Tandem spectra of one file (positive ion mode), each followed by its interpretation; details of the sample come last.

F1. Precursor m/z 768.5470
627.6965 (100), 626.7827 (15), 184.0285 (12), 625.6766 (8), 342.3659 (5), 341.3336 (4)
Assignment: Tentative composition C43H77NO8P+. The selected precursor is its M+2 isotope peak. RT 2768 s.

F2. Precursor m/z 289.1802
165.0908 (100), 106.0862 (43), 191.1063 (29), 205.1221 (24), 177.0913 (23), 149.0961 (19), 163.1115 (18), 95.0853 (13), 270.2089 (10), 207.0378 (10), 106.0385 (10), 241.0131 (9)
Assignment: Fragments with one fitting formula: 95.0853 C7H11+. RT 2768 s.

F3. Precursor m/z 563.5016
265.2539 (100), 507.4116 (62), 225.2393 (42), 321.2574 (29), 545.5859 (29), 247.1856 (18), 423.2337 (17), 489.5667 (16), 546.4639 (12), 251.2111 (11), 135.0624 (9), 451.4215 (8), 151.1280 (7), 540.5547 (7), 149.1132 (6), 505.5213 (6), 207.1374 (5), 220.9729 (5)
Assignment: Tentative composition C36H67O4+. Much of the strong signal is not assigned to this ion. RT 2787 s.

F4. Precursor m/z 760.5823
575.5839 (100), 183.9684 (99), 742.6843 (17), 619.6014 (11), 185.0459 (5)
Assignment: Tentative composition C42H83NO8P+. A better scan would help confirm this. Much of the strong signal is not assigned to this ion. RT 2772 s.

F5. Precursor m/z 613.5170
327.2895 (100, C20H39O3+), 613.5208 (31, C40H69O4+ precursor), 95.0853 (27, C7H11+), 119.0855 (20, C9H11+), 203.1793 (19, C15H23+), 109.1010 (18, C8H13+), 133.1012 (16, C10H13+), 91.0539 (15, C7H7+), 105.0697 (13, C8H9+), 123.1167 (10, C9H15+), 381.3001 (10, C23H41O4+), 93.0696 (9, C7H9+), 97.1009 (9, C7H13+), 121.1012 (9, C9H13+), 147.1170 (8, C11H15+), 107.0853 (7, C8H11+), 131.0855 (7, C10H11+), 117.0698 (7, C9H9+)
Assignment: Tentative composition C40H69O4+. RT 2779 s.

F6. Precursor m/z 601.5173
601.5187 (100, C39H69O4+ precursor), 95.0853 (61, C7H11+), 109.1010 (37, C8H13+), 121.1011 (30, C9H13+), 135.1169 (26, C10H15+), 123.1167 (19, C9H15+), 97.1010 (18, C7H13+), 93.0696 (17, C7H9+), 265.2526 (17, C18H33O+), 149.1325 (15, C11H17+), 263.2370 (15, C18H31O+), 107.0854 (14, C8H11+), 137.1326 (11, C10H17+), 163.1481 (10, C12H19+), 133.1011 (10, C10H13+), 147.1168 (9, C11H15+), 111.1168 (8, C8H15+), 161.1326 (8, C12H17+)
Assignment: Likely formula C39H70O5 ([M+H-H2O]+, ion C39H69O4+). Confidence 0.83. RT 2757 s.

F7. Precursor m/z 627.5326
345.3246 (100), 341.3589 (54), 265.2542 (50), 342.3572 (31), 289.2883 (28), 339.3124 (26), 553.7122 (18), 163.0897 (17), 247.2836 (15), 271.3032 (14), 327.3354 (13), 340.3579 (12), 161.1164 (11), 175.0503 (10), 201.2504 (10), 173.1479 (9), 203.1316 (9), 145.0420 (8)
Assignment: Tentative composition C41H71O4+. Much of the strong signal is not assigned to this ion. RT 2782 s.

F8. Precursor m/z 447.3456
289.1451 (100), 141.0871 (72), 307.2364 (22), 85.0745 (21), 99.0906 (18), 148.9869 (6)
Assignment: Tentative composition C28H47O4+. A better scan would help confirm this. Much of the strong signal is not assigned to this ion. RT 2789 s.

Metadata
Species: Papio anubis
Acquired on: LTQ Orbitrap Velos (Thermo Scientific)
Material: fetal cardiac tissue
Title: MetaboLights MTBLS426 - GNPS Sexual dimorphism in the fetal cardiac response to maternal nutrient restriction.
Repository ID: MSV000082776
